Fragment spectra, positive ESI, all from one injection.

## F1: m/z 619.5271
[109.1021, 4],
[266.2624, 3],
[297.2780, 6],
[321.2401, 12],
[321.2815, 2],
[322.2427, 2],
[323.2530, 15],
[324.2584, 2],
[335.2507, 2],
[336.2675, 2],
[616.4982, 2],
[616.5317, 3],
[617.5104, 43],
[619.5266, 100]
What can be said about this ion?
Tentative composition C39H71O5+. This scan alone may not settle the call. Elutes at 749 s.

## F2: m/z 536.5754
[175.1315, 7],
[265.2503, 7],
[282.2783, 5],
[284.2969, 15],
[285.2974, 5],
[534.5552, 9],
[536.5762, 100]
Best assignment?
Tentative composition C36H74NO+. This scan alone may not settle the call. Elutes at 698 s.

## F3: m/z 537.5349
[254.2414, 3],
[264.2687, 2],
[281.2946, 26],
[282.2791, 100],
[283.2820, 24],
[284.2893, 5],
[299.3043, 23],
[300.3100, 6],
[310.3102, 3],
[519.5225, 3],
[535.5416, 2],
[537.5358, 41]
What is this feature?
Tentatively N-[2-(hexadecanoylamino)ethyl]hexadecanamide, CCCCCCCCCCCCCCCC(=O)NCCNC(=O)CCCCCCCCCCCCCCC or a related isomer (C34H68N2O2, [M+H]+). Likely class: Fatty Acyls. Confidence 0.68. Elutes at 764 s.
Ranked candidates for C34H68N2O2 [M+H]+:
- N-[2-(hexadecanoylamino)ethyl]hexadecanamide, CCCCCCCCCCCCCCCC(=O)NCCNC(=O)CCCCCCCCCCCCCCC 0.68
- none of these 0.32

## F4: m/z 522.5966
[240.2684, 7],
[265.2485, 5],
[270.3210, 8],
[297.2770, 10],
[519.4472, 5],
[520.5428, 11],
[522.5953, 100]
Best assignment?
Tentative composition C36H76N+. Elutes at 801 s.

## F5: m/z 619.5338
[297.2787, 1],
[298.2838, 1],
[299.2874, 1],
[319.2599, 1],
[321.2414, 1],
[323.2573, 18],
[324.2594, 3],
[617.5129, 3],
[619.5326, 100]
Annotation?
Tentative composition C39H71O5+. This scan alone may not settle the call. Confidence 0.65. Elutes at 756 s.

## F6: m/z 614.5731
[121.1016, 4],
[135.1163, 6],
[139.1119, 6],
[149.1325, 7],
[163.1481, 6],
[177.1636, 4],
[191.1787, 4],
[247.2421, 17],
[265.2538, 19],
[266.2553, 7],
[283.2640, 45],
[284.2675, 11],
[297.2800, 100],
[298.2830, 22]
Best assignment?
Tentatively (18-methoxy-18-oxooctadecan-7-yl) 12-hydroxyoctadecanoate, CCCCCCC(O)CCCCCCCCCCC(=O)OC(CCCCCC)CCCCCCCCCCC(=O)OC or a related isomer (C37H72O5, [M+NH4]+). Likely class: Fatty Acyls. Confidence 0.52. Elutes at 757 s.
Ranked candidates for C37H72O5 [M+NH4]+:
- (18-methoxy-18-oxooctadecan-7-yl) 12-hydroxyoctadecanoate, CCCCCCC(O)CCCCCCCCCCC(=O)OC(CCCCCC)CCCCCCCCCCC(=O)OC 0.18
- none of these 0.82

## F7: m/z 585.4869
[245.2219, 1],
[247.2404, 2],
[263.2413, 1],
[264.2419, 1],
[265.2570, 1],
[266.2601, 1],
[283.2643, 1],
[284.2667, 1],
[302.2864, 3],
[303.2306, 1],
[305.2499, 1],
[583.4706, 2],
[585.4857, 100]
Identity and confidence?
Tentative composition C36H66NaO4+. Another ion of the same compound would help confirm this. Elutes at 741 s.

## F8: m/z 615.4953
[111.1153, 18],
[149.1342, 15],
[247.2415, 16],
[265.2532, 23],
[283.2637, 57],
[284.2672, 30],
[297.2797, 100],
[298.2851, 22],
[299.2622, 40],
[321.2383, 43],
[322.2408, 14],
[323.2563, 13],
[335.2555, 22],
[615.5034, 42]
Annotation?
Tentative composition C37H68NaO5+. Elutes at 748 s.

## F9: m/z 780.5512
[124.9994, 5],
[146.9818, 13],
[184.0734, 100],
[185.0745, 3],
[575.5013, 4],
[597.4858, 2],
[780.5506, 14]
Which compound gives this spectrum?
Tentative composition C42H80NNaO8P+. Likely class: Glycerophospholipids. Confidence 0.62. Elutes at 818 s.

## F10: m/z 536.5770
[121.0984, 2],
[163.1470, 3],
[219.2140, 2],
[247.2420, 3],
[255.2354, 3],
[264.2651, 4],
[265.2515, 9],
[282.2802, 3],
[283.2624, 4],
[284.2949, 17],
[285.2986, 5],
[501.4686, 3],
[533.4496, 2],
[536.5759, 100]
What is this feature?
Ion C36H74NO+, likely [M+H]+ of C36H73NO; structure open. Elutes at 729 s.

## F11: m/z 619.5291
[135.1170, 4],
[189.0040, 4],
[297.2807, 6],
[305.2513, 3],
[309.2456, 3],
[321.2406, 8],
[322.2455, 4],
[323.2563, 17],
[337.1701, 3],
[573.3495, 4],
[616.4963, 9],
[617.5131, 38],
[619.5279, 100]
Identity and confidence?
Tentative composition C37H72NaO5+. Elutes at 748 s.

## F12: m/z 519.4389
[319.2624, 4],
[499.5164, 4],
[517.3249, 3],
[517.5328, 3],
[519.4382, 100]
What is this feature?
The ion is C31H60NaO4+. Another ion of the same compound would help confirm this. Elutes at 782 s.

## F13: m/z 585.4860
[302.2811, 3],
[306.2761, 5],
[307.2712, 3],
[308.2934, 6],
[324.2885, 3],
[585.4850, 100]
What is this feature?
The ion is C36H66NaO4+. Another ion of the same compound would help confirm this. Elutes at 759 s.

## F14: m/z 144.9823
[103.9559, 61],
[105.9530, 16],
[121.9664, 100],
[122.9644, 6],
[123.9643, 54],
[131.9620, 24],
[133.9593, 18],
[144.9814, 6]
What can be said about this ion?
Reads as inorganic or metal-containing ion. Confidence 0.80. Elutes at 801 s.

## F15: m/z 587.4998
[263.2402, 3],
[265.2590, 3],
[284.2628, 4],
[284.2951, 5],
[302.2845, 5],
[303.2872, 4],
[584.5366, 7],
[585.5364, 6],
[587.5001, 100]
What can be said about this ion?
Tentative composition C36H68NaO4+. Another ion of the same compound would help confirm this. Elutes at 705 s.

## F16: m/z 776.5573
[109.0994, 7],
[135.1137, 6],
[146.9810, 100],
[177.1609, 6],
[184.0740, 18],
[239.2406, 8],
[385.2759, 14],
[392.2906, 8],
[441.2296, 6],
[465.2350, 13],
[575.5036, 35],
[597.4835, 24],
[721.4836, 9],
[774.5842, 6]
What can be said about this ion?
Tentative composition C45H79NO7P+. This spectrum alone may not be enough to confirm it. Elutes at 696 s.

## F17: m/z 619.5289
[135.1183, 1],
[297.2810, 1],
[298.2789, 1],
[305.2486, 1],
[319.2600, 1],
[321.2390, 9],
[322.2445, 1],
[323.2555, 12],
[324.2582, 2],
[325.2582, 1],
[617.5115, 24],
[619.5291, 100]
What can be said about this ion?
Tentative composition C37H72NaO5+. Elutes at 752 s.

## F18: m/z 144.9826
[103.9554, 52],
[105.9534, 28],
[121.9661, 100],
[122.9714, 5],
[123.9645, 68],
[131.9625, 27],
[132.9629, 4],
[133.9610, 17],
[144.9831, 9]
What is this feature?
Reads as inorganic or metal-containing ion. Confidence 0.80. Elutes at 758 s.

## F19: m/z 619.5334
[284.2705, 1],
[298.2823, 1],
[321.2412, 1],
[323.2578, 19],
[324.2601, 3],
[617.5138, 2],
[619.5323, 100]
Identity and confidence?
Tentative composition C39H71O5+. This scan alone may not settle the call. Confidence 0.65. Elutes at 758 s.

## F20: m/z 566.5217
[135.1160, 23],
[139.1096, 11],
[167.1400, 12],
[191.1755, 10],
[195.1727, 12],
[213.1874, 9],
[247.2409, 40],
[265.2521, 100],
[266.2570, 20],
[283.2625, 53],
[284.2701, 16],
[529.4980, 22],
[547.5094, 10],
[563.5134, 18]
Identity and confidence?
Tentative composition C36H69O4+. The selected precursor is its M+1 isotope peak. Confidence 0.72. Elutes at 707 s.

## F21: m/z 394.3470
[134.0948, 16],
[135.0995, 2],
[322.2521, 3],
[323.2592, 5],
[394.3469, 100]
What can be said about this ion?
The ion is C28H44N+. This scan alone may not settle the call. Elutes at 724 s.

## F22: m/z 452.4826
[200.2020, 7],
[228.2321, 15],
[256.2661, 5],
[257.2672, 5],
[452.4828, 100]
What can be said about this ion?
Tentatively N-hexadecyltetradecanamide, CCCCCCCCCCCCCCCCNC(=O)CCCCCCCCCCCCC or a related isomer (C30H61NO, [M+H]+). Confidence 0.51. Elutes at 788 s.
Ranked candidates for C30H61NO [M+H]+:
- N-octadecyldodecanamide, CCCCCCCCCCCCCCCCCCNC(=O)CCCCCCCCCCC 0.27
- N-hexadecyltetradecanamide, CCCCCCCCCCCCCCCCNC(=O)CCCCCCCCCCCCC 0.16
- N-tetradecylhexadecanamide, CCCCCCCCCCCCCCCC(=O)NCCCCCCCCCCCCCC 0.04
- none of these 0.53

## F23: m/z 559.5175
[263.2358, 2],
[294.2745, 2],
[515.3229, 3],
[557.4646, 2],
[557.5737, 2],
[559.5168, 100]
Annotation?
The ion is C34H68N2NaO2+. Another ion of the same compound would help confirm this. Elutes at 762 s.

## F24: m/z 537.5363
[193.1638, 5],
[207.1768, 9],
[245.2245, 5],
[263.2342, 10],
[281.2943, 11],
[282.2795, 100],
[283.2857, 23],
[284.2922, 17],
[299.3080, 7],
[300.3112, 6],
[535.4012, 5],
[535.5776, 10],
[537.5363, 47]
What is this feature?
Formula candidates: C34H69N2O2+ (42% of fragment height). Elutes at 758 s.

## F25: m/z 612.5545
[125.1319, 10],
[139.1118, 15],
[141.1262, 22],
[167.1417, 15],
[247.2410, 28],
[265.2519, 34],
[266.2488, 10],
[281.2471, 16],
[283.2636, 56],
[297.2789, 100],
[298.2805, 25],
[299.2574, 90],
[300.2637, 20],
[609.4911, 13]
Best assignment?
Ion C37H74NO5+, likely [M+NH4]+ of C37H70O5; structure open. Confidence 0.85. Elutes at 751 s.

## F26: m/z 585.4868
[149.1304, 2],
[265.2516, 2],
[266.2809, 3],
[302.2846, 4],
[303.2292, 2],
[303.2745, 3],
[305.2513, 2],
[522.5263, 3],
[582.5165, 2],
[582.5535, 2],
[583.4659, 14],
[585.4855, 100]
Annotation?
Tentative composition C36H66NaO4+. Another ion of the same compound would help confirm this. Elutes at 748 s.

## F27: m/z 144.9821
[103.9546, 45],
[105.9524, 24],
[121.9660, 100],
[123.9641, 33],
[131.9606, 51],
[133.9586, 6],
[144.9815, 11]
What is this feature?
Reads as inorganic or metal-containing ion. Confidence 0.80. Elutes at 761 s.

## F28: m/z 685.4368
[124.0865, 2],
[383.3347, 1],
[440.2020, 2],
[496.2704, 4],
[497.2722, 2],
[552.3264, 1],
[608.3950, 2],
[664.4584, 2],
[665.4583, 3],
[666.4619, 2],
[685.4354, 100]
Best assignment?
Tentative composition C42H63NaO4P+. Another ion of the same compound would help confirm this. Elutes at 744 s.

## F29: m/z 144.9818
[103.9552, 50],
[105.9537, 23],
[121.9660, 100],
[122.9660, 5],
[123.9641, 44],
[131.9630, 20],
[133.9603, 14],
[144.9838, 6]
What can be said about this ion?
Reads as inorganic or metal-containing ion. Confidence 0.80. Elutes at 814 s.

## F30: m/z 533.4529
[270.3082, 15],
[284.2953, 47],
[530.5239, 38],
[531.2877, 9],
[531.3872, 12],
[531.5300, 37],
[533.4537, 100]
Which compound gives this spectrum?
Tentative composition C32H62NaO4+. Another ion of the same compound would help confirm this. Some main peaks are unassigned, so the spectrum may be mixed. Elutes at 725 s.

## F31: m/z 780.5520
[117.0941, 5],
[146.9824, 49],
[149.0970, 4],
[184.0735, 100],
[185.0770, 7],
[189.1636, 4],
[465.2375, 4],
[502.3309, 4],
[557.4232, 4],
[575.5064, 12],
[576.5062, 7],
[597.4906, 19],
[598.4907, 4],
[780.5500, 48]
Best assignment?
Tentative composition C42H80NNaO8P+. Confidence 0.62. Elutes at 722 s.

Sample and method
Instrument: maXis
Study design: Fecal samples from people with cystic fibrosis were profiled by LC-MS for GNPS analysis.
Run type: blank
Data set: CF Fecal study
Accession: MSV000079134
